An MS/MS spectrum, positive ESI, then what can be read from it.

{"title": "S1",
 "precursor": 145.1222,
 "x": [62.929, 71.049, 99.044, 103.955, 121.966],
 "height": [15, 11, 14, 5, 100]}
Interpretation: Best ion formula, uncertain: C8H17O2+. This ion alone may not settle the call. Some main peaks are unassigned, so the spectrum may be mixed. RT = 13.8 min

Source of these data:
Organism or sample type: Homo sapiens
Material: serum (reference material SRM 971)
Method: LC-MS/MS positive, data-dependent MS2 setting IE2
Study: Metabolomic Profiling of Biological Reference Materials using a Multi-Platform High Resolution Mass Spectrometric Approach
